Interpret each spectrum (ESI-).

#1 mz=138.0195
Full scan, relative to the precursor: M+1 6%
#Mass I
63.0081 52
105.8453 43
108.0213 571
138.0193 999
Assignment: Likely formula C6H5NO3 ([M-H]-, ion C6H4NO3-). Elutes at 6.4 min. CE 35.

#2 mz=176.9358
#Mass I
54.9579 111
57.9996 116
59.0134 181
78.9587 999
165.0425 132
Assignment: Losses from the precursor: H3PO4 to 78.9587. Formula: undetermined. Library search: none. Elutes at 6.4 min. CE 35.

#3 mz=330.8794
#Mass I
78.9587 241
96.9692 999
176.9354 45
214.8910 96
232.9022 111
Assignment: Likely inorganic or metal-containing ion. Elutes at 6.4 min. CE 35.

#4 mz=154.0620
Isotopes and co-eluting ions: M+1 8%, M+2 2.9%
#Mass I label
54.9998 162
59.0133 600 C2H3O2- (loss of C4H5N3)
67.0297 173 C3H3N2- (loss of C3H5NO2)
78.9585 192
80.0375 232 C4H4N2-•
93.0455 999 C5H5N2- (loss of CH3NO2)
96.9688 155
137.0351 409 C6H5N2O2- (loss of NH3)
141.0310 173
154.0617 474 C6H8N3O2- precursor
Assignment: Tentatively histidine, NC(Cc1c[nH]cn1)C(=O)O (C6H9N3O2, [M-H]-). Likely class: Carboxylic acids and derivatives. Elutes at 6.5 min. CE 35.
Possible structures for C6H9N3O2 [M-H]- (probability): histidine, NC(Cc1c[nH]cn1)C(=O)O: 0.69; NC(Cc1cn2n1C2)C(=O)O: 0.09; 2-amino-3-(4H-pyrazol-3-yl)propanoic acid, NC(CC1=NN=CC1)C(=O)O: 0.03; none of these: 0.19

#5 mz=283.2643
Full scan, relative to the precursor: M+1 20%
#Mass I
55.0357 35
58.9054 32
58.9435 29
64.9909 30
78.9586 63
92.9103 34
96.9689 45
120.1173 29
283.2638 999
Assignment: Ion formula probably C18H35O2-. Elutes at 6.5 min. CE 35.

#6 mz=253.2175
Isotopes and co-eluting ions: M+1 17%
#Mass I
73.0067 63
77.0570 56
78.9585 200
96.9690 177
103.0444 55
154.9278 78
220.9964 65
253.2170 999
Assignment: Ion formula probably C16H29O2-. Elutes at 6.5 min. CE 35.

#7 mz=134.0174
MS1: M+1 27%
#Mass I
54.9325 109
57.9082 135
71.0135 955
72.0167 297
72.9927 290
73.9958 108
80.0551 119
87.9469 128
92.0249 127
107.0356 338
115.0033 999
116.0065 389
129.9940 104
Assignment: Ion formula probably C4H5O5-. What was isolated is the M+1 isotope of that ion. Elutes at 6.5 min. CE 35.

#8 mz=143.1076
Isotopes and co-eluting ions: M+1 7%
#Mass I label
59.0135 999 C2H3O2- (loss of C6H12)
78.9585 62
80.9163 44
143.1073 307 C8H15O2- precursor
Assignment: Likely formula C8H16O2 ([M-H]-, ion C8H15O2-). Elutes at 6.5 min. CE 35.
Possible structures for C8H16O2 [M-H]- (probability): octanoate, CCCCCCCC(=O)O: 0.09; Hexyl acetate, CCCCCCOC(C)=O: 0.06; 3,3-dimethylhexanoic acid, CCCC(C)(C)CC(=O)O: 0.03; oct-4-ene-1,2-diol, CCCC=CCC(O)CO: 0.03; 3,5-dimethylhexanoic acid, CC(C)CC(C)CC(=O)O: 0.03; none of these: 0.76

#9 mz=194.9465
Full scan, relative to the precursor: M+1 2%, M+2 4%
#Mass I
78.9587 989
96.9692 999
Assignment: Probably not a sample metabolite as such: salt cluster ion, C2H5O6PK-. Elutes at 6.5 min. CE 35.

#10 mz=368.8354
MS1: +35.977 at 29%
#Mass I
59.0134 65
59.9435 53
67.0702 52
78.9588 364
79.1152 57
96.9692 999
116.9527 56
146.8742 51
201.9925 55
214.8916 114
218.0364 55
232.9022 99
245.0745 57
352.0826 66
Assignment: Likely inorganic or metal-containing ion. Elutes at 6.5 min. CE 35.

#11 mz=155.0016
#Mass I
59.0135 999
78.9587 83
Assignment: Likely inorganic or metal-containing ion. A better scan would help confirm this. The spectrum may be mixed. Elutes at 6.5 min. CE 35.

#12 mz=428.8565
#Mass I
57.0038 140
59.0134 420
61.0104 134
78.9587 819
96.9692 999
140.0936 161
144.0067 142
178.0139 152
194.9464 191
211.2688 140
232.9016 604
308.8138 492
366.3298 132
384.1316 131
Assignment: Likely inorganic or metal-containing ion. Elutes at 6.5 min. CE 35.

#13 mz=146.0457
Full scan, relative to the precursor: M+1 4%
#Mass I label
63.9404 70
65.9260 74
75.9944 66
83.9551 81
102.0557 999 C4H8NO2- (loss of CO2)
128.0347 321 C5H6NO3- (loss of H2O)
Assignment: Tentatively glutamic acid, NC(CCC(=O)O)C(=O)O (C5H9NO4, [M-H]-). Elutes at 6.5 min. CE 35.
Possible structures for C5H9NO4 [M-H]- (probability): glutamic acid, NC(CCC(=O)O)C(=O)O: 0.62; threo-beta-Methylaspartic acid, CC(C(=O)O)C(N)C(=O)O: 0.04; 3-Aminopentanedioic acid, NC(CC(=O)O)CC(=O)O: 0.03; none of these: 0.31

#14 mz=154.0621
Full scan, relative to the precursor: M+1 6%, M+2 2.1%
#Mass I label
59.0135 866 C2H3O2- (loss of C4H5N3)
67.0297 134 C3H3N2- (loss of C3H5NO2)
80.0374 178 C4H4N2-•
81.0453 199 C4H5N2- (loss of C2H3NO2)
93.0456 999 C5H5N2- (loss of CH3NO2)
118.9422 132
137.0350 307 C6H5N2O2- (loss of NH3)
154.0616 680 C6H8N3O2- precursor
Assignment: Tentatively histidine, NC(Cc1c[nH]cn1)C(=O)O (C6H9N3O2, [M-H]-). Elutes at 6.5 min. CE 35.
Possible structures for C6H9N3O2 [M-H]- (probability): histidine, NC(Cc1c[nH]cn1)C(=O)O: 0.70; NC(Cc1cn2n1C2)C(=O)O: 0.09; 2-amino-3-(4H-pyrazol-3-yl)propanoic acid, NC(CC1=NN=CC1)C(=O)O: 0.03; none of these: 0.18

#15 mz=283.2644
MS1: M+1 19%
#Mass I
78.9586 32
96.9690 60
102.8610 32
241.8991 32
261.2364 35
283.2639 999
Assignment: Ion formula probably C18H35O2-. Elutes at 6.5 min. CE 35.

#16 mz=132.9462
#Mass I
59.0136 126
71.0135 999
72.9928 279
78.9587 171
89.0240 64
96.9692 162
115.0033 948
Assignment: Formula: undetermined. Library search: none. The spectrum may be mixed. Elutes at 6.5 min. CE 35.

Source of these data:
Organism: Vibrio cholerae
Acquired on: Thermo Fusion Orbitrap
This injection: genotype: wild type; strain: N16961 background; material: bacterial cells; method: hilic neg; sample source: Bacterial origin
Data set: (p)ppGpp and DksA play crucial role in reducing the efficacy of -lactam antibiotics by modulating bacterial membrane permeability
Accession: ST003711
